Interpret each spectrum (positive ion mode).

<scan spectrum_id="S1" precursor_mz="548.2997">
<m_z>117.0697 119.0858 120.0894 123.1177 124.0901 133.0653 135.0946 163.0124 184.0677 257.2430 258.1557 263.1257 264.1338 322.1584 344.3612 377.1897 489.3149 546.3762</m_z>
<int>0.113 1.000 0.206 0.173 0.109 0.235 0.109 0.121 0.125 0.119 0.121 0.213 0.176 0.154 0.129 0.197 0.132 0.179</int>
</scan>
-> Fragments with one fitting formula: 119.0858 C9H11+, 117.0697 C9H9+. No confident formula. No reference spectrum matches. Retention time: 8.2 min.

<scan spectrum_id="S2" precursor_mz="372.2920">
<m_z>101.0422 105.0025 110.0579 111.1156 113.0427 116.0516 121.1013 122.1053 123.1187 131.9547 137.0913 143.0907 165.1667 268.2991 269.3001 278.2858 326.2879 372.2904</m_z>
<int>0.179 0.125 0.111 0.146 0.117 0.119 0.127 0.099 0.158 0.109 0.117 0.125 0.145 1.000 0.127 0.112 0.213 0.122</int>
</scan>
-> Precursor loses CH2O2 to 326.2879. Ion C21H42NO2S+, likely [M+H]+ of C21H41NO2S; structure open. A better scan would help confirm this. Retention time: 8.2 min.
Possible structures for C21H41NO2S [M+H]+ (probability): 2-(octadec-9-enylamino)-3-sulfanylpropanoic acid, CCCCCCCCC=CCCCCCCCCNC(CS)C(=O)O (0.27) | none of these (0.73)

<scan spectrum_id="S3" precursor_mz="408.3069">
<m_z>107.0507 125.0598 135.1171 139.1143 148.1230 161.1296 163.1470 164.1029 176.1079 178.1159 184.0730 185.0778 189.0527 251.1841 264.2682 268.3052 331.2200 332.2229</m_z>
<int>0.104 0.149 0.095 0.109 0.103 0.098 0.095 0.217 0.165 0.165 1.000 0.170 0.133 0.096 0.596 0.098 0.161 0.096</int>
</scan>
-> Fragments with one fitting formula: 163.1470 C12H19+, 135.1171 C10H15+, 125.0598 C7H9O2+. No confident formula. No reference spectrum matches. Retention time: 8.2 min.

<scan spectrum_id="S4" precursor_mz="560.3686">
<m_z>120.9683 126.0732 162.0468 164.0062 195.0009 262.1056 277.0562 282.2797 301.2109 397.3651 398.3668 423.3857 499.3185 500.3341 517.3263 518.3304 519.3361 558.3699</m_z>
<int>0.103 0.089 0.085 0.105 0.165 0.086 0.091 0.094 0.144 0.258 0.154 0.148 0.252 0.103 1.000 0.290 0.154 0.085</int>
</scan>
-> Tentatively the lipid LPE 22:0 (C27H56NO7P, [M+Na]+). A better scan would help confirm this. Retention time: 8.4 min.

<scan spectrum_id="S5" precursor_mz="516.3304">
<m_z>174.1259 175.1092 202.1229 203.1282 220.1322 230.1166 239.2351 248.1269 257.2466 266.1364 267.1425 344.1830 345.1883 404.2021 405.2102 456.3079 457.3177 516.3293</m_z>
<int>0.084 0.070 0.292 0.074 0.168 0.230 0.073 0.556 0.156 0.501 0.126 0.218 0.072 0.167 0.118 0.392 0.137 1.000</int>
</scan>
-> Ion C28H47NNaO6+, likely [M+Na]+ of C28H47NO6; structure open. Retention time: 8.5 min.

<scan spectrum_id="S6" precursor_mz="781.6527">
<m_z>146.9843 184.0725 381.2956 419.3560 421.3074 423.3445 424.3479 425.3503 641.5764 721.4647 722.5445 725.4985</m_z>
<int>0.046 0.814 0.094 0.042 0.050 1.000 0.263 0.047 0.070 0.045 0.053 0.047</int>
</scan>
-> Fragments: 184.0725 C5H15NO4P+, 146.9843 C4H4O4P+. Best ion formula, uncertain: C46H90N2O5P+. Retention time: 8.7 min.

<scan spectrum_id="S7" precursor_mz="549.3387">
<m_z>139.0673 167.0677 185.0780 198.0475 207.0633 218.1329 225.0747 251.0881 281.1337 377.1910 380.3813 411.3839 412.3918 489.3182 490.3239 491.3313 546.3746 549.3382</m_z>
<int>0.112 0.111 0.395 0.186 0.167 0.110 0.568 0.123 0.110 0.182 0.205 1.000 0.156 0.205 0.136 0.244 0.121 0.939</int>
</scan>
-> Precursor loses C2H4O2 to 489.3182. No confident formula. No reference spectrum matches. Retention time: 8.8 min.

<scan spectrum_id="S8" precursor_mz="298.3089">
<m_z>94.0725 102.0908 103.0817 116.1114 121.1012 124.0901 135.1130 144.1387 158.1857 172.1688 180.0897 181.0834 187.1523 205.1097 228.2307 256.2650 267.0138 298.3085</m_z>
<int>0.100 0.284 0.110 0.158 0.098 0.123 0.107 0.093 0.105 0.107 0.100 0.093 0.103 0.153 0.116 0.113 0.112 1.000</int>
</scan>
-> Ion formula C19H40NO+; adduct and structure open. Retention time: 8.9 min.

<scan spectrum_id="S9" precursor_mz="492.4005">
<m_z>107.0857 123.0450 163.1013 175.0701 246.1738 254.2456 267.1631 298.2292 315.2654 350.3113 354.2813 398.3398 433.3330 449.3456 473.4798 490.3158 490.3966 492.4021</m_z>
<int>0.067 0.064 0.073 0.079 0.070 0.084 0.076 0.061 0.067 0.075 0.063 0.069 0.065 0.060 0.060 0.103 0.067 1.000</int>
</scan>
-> Best ion formula, uncertain: C28H55NNaO4+. Another ion of the same compound would help confirm this. Retention time: 8.9 min.

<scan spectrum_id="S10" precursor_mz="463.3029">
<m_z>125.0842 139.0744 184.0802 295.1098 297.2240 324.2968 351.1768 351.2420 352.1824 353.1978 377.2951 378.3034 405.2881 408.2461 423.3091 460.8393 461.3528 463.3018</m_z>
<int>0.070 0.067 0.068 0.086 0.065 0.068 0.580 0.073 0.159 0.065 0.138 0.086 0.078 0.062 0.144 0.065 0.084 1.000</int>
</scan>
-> Best ion formula, uncertain: C27H43O6+. Retention time: 8.9 min.

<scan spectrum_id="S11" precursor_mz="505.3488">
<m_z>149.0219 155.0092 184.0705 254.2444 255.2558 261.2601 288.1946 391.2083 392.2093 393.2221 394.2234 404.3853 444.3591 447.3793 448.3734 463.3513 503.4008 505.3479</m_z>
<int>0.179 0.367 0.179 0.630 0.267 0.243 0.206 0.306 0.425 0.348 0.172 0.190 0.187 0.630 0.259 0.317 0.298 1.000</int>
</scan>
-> Best ion formula, uncertain: C30H49O6+. Some main peaks are unassigned, so the spectrum may be mixed. Retention time: 9.0 min.

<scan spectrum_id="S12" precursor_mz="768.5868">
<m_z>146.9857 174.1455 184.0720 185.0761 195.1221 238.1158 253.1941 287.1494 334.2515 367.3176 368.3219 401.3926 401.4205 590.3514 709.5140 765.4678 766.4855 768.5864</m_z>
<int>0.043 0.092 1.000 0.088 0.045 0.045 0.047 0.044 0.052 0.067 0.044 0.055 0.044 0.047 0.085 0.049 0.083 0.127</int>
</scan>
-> Best ion formula, uncertain: C44H83NO7P+. Class: Glycerophospholipids. Retention time: 9.0 min.

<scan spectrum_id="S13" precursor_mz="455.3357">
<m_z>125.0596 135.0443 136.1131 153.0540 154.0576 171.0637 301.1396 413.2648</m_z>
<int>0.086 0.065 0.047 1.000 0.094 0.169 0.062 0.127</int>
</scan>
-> Fragment formulas: 135.0443 C8H7O2+, 125.0596 C7H9O2+. Best ion formula, uncertain: C27H43N4O2+. Retention time: 9.1 min.

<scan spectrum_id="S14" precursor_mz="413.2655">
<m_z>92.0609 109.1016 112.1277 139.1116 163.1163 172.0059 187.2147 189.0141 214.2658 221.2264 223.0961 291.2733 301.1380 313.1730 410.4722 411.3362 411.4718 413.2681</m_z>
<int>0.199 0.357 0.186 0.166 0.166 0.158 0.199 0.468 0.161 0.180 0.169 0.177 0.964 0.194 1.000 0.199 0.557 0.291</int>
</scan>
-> Ion formula C24H38NaO4+; adduct and structure open. A better scan would help confirm this. Some main peaks are unassigned, so the spectrum may be mixed. Retention time: 9.1 min.

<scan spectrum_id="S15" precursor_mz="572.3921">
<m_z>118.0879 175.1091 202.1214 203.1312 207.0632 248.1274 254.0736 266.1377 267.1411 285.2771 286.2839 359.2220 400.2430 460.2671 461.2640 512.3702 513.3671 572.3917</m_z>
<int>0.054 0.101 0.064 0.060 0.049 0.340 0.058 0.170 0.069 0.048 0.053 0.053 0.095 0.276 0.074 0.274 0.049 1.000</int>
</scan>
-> Precursor loses C2H4O2 to 512.3702. No confident formula. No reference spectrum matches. Retention time: 9.2 min.

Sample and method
Sample origin: Homo sapiens
MS platform: maXis
Study design: Sputum from cystic fibrosis patients was cultured at different pH values (5 to 8.5) to see how pH changes the sputum metabolome. Each patient sample is compared across the pH series, with uncultured sputum and a control series (Con) also included.
Clinical group: cystic fibrosis
Treatment: culture in medium at set pH
Material: cystic fibrosis sputum
Dose: pH 7
Study: WinCF pH Experiment Dec 2015
MassIVE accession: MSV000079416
